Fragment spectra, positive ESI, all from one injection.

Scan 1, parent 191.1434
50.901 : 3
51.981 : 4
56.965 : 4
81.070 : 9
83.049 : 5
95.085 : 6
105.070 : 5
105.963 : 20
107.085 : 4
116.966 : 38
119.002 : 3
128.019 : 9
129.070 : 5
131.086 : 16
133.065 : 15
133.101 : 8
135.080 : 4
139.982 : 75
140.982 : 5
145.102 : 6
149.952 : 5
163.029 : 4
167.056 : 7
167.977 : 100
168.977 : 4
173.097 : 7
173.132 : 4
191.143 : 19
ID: Ion formula C13H19O+; adduct and structure open. This scan alone may not settle the call. Some main peaks are unassigned, so the spectrum may be mixed. Retention time: 2.3 min.

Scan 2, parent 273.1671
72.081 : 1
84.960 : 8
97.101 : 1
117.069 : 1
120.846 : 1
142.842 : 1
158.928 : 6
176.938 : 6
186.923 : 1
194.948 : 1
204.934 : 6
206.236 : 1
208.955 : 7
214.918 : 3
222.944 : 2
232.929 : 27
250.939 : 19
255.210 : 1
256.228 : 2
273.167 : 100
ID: Ion formula C12H26NaO5+; adduct and structure open. Another ion of the same compound would help confirm this. Retention time: 2.3 min.

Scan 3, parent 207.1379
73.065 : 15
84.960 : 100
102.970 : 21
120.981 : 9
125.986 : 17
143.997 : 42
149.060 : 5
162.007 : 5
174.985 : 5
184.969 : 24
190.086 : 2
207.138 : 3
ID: Ion formula C13H19O2+; adduct and structure open. This scan alone may not settle the call. Some main peaks are unassigned, so the spectrum may be mixed. Retention time: 2.3 min.

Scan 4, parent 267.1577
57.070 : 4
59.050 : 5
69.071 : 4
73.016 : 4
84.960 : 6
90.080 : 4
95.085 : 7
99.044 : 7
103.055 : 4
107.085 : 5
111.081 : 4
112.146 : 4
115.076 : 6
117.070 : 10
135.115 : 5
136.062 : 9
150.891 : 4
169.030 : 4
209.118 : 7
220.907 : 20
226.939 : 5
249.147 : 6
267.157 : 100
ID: Neutral losses: H2O to 249.147, C5H8O4 to 135.115. Small ions: 117.070 C9H9+, 115.076 C6H11O2+, 107.085 C8H11+, 95.085 C7H11+, 69.071 C5H9+, 59.050 C3H7O+, 57.070 C4H9+. Retention time: 2.3 min.

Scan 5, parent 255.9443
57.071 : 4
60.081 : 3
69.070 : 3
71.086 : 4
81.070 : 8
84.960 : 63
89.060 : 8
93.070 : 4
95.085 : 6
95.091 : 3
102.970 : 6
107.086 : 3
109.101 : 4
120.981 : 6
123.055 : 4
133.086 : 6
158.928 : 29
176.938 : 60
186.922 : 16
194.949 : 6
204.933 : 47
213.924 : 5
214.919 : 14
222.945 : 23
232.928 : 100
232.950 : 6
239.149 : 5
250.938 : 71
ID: Reads as inorganic or metal-containing ion. Retention time: 2.3 min.

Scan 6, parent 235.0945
50.073 : 7
57.070 : 49 (C4H9+)
63.946 : 9
67.055 : 13 (C5H7+)
81.070 : 13 (C6H9+)
84.960 : 54
107.086 : 11 (C8H11+)
113.964 : 9
115.986 : 8
179.107 : 62
189.128 : 10
210.951 : 12
235.094 : 100 (C11H16NaO4+ precursor)
ID: Tentative composition C11H16NaO4+. Another ion of the same compound would help confirm this. Retention time: 2.4 min.

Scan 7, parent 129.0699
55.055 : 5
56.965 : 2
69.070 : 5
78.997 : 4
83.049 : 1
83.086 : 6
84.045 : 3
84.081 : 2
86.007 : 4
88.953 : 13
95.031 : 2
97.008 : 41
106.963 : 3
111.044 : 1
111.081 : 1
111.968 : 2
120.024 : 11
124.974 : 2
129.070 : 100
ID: Tentative composition C10H9+. Retention time: 2.4 min.

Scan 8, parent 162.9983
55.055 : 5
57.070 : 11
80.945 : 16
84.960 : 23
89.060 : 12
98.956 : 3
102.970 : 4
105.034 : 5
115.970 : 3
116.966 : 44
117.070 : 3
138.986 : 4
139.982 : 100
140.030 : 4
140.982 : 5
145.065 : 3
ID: Reads as inorganic or metal-containing ion. Retention time: 2.4 min.

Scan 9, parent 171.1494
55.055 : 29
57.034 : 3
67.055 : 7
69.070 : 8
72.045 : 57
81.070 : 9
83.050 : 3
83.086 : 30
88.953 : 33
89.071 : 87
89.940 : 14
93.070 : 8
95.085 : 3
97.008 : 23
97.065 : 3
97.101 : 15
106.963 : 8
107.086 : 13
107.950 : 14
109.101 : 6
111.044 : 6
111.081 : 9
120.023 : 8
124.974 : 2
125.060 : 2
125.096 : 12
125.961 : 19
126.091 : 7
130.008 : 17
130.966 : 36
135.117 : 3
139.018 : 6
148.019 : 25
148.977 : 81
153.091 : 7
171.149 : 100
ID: Ion formula C9H19N2O+; adduct and structure open. Retention time: 2.4 min.

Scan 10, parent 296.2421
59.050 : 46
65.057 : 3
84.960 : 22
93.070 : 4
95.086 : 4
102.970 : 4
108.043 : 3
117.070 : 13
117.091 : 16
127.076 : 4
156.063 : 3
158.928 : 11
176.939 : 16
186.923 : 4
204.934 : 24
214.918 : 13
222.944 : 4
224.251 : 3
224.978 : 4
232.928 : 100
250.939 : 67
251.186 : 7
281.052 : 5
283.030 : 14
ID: Tentative composition C14H34NO5+. This scan alone may not settle the call. Some main peaks are unassigned, so the spectrum may be mixed. Retention time: 2.4 min.

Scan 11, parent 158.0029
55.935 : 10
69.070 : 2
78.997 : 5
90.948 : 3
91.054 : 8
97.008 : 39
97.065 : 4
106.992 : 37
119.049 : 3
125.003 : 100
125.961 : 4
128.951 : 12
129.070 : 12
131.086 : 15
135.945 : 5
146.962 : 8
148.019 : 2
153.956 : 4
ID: Unassigned. Retention time: 2.4 min.

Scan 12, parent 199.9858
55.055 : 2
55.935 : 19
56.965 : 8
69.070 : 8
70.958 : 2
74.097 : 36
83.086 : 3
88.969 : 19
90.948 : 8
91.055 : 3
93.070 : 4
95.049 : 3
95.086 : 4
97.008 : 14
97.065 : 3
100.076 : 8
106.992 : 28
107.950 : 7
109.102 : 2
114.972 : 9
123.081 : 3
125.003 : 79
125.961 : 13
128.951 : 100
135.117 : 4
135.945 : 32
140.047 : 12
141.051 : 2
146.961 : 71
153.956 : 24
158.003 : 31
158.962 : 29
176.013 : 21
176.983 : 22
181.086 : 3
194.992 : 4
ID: Reads as inorganic or metal-containing ion. Retention time: 2.4 min.

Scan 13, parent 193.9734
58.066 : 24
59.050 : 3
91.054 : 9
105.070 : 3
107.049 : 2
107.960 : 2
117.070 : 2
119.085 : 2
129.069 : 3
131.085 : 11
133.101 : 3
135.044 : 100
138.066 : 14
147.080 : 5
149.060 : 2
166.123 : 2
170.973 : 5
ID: No confident match or formula. Retention time: 2.4 min.

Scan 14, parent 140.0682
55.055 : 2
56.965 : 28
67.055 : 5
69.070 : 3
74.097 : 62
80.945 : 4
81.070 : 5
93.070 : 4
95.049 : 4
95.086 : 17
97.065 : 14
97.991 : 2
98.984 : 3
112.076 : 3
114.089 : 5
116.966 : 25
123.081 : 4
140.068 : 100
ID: Tentative composition C5H11NNaO2+. The call may need more than this one scan. Some main peaks are unassigned, so the spectrum may be mixed. Retention time: 2.4 min.

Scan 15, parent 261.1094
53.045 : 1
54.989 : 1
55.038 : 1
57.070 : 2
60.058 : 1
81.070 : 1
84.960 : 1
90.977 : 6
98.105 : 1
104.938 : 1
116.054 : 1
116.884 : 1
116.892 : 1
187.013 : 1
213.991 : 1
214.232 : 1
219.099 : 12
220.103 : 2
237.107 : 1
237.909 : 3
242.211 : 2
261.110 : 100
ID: Tentative composition C13H18NaO4+. The call may need more than this one scan. Retention time: 2.5 min.

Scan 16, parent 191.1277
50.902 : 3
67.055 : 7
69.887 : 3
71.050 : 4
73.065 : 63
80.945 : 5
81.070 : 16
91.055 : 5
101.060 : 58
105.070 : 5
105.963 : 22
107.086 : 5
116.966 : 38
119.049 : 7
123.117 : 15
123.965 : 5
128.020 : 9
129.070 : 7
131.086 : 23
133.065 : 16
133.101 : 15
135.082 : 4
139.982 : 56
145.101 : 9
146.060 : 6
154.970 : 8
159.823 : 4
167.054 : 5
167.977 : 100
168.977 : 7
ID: Likely formula C9H18O4 ([M+H]+, ion C9H19O4+). Some main peaks are unassigned, so the spectrum may be mixed. Retention time: 2.5 min.

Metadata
Sample origin: Homo sapiens
Mass spectrometer: Q Exactive
Study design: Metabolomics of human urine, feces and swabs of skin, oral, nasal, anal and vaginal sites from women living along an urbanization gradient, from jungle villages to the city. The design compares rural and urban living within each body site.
Sample: run type: standard; method: C18 positive ESI, Q Exactive; material: standard mix of compounds
Dataset: Amerindians UrbanizationGradient
